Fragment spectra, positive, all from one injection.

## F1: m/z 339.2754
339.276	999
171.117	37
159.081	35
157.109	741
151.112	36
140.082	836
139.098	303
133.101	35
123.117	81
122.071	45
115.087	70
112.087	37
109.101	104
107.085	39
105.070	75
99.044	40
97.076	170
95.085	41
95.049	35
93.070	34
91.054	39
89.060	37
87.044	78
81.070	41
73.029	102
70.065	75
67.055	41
Formula candidates: C18H35N4O2+ 0.84. If right, neutral C18H34N4O2, [M+H]+. If C18H35N4O2+: fragment formulas: 171.117 C13H15+, 159.081 C11H11O+, 157.109 C6H13N4O+, 151.112 C10H15O+, 140.082 C6H10N3O+, 139.098 C6H11N4+, 133.101 C10H13+, 123.117 C9H15+, 122.071 C6H8N3+, 115.087 C5H11N2O+, 112.087 C5H10N3+, 109.101 C8H13+, 107.085 C8H11+, 105.070 C8H9+, 99.044 C5H7O2+, 97.076 C5H9N2+, 95.085 C7H11+, 95.049 C6H7O+, 93.070 C7H9+, 91.054 C7H7+, 87.044 C4H7O2+, 81.070 C6H9+, 73.029 C3H5O2+, 70.065 C4H8N+, 67.055 C5H7+. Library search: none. Retention 3.5 min.

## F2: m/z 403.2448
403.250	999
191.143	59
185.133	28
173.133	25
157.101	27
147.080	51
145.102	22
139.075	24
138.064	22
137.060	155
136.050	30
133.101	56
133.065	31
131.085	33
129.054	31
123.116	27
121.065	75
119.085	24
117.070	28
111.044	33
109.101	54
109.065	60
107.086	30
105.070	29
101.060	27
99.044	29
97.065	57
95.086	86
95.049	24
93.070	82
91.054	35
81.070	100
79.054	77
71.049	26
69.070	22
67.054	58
Small ions: 173.133 C13H17+, 157.101 C12H13+, 145.102 C11H13+, 133.101 C10H13+, 131.085 C10H11+, 123.116 C9H15+, 121.065 C8H9O+, 119.085 C9H11+, 117.070 C9H9+, 111.044 C6H7O2+, 109.101 C8H13+, 109.065 C7H9O+, 107.086 C8H11+, 105.070 C8H9+, 99.044 C5H7O2+, 97.065 C6H9O+, 95.086 C7H11+, 93.070 C7H9+, 91.054 C7H7+, 81.070 C6H9+, 79.054 C6H7+, 71.049 C4H7O+, 69.070 C5H9+, 67.054 C5H7+. Commonly read as 91.054 (benzyl or tropylium), though other structures fit. Formula candidates: C22H36NaO5+ 0.18. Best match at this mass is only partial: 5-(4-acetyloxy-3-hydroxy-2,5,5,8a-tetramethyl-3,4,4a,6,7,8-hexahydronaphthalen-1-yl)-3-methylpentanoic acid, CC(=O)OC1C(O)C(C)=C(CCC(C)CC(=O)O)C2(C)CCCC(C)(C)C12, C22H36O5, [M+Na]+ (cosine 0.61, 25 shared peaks). Retention 3.5 min.

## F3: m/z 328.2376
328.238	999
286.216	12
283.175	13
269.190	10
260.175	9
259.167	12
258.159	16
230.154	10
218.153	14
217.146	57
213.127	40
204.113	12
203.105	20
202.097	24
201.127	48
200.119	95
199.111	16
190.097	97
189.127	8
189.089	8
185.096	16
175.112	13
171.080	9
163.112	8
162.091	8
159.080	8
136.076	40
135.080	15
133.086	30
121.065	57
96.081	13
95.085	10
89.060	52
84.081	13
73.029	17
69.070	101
Small ions: 96.081 C6H10N+, 95.085 C7H11+, 89.060 C4H9O2+, 84.081 C5H10N+, 73.029 C3H5O2+, 69.070 C5H9+. Commonly read as 89.060 (polyethylene glycol unit), though other structures fit. No confident formula. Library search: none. Retention 3.5 min.

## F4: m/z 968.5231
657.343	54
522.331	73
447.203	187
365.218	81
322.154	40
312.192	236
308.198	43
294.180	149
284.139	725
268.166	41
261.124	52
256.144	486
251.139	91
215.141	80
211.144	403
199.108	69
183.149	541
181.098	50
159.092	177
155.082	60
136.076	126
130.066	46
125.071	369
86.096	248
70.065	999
Small ions: 159.092 C10H11N2+, 136.076 C8H10NO+, 125.071 C6H9N2O+, 86.096 C5H12N+, 70.065 C4H8N+. Commonly read as 159.092 (tryptophan immonium), 86.096 (leucine or isoleucine immonium), 70.065 (proline immonium), though other structures fit. No confident formula. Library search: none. Retention 3.5 min.

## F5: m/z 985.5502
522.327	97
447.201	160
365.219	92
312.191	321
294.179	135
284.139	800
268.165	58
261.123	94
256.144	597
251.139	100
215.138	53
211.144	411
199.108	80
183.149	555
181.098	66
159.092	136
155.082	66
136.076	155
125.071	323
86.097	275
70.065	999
Small ions: 159.092 C10H11N2+, 86.097 C5H12N+, 70.065 C4H8N+. Commonly read as 86.097 (leucine or isoleucine immonium), 70.065 (proline immonium), though other structures fit. No confident formula. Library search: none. Retention 3.5 min.

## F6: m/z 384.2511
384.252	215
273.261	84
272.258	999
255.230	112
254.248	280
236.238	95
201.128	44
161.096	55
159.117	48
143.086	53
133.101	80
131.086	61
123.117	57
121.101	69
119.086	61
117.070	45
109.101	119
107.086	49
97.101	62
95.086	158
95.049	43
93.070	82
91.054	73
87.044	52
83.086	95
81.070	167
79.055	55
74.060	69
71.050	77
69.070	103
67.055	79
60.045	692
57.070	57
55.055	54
Small ions: 143.086 C11H11+, 133.101 C10H13+, 131.086 C10H11+, 123.117 C9H15+, 121.101 C9H13+, 119.086 C9H11+, 109.101 C8H13+, 97.101 C7H13+, 95.086 C7H11+, 93.070 C7H9+, 91.054 C7H7+, 87.044 C4H7O2+, 83.086 C6H11+, 81.070 C6H9+, 79.055 C6H7+, 74.060 C3H8NO+, 71.050 C4H7O+, 69.070 C5H9+, 67.055 C5H7+, 60.045 C2H6NO+, 57.070 C4H9+, 55.055 C4H7+. No confident formula. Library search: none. Retention 3.5 min.

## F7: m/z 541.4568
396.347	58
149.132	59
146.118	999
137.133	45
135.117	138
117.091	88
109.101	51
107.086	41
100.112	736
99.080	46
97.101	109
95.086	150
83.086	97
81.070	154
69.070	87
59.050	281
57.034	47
Formula candidates: C31H61N2O5+ 0.80. If C31H61N2O5+: main product ions: 396.347 C24H46NO3+, 149.132 C11H17+, 146.118 C7H16NO2+, 137.133 C10H17+, 135.117 C10H15+, 117.091 C6H13O2+, 109.101 C8H13+, 107.086 C8H11+, 100.112 C6H14N+, 99.080 C6H11O+, 97.101 C7H13+, 95.086 C7H11+, 83.086 C6H11+, 81.070 C6H9+, 69.070 C5H9+, 59.050 C3H7O+, 57.034 C3H5O+. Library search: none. Retention 3.5 min.

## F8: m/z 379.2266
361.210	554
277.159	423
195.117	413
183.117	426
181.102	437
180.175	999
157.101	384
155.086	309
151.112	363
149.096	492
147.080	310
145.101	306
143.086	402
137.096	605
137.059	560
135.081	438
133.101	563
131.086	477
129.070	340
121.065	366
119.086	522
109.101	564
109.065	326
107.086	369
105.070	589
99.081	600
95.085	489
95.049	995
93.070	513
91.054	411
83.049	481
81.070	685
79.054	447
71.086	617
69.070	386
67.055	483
Small ions: 157.101 C12H13+, 155.086 C12H11+, 151.112 C10H15O+, 145.101 C11H13+, 143.086 C11H11+, 137.096 C9H13O+, 135.081 C9H11O+, 133.101 C10H13+, 131.086 C10H11+, 129.070 C10H9+, 121.065 C8H9O+, 119.086 C9H11+, 109.101 C8H13+, 109.065 C7H9O+, 107.086 C8H11+, 105.070 C8H9+, 99.081 C6H11O+, 95.085 C7H11+, 95.049 C6H7O+, 93.070 C7H9+, 91.054 C7H7+, 83.049 C5H7O+, 81.070 C6H9+, 79.054 C6H7+, 71.086 C5H11+, 69.070 C5H9+, 67.055 C5H7+. Commonly read as 91.054 (benzyl or tropylium), though other structures fit. No confident formula. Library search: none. Retention 3.6 min.

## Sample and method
Source given for the study: environmental samples
Mass spectrometer: Q Exactive
Preparation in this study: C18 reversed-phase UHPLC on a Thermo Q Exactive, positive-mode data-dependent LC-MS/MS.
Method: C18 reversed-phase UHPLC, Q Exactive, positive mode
Study: EMP 500 Metabolomics
Keywords: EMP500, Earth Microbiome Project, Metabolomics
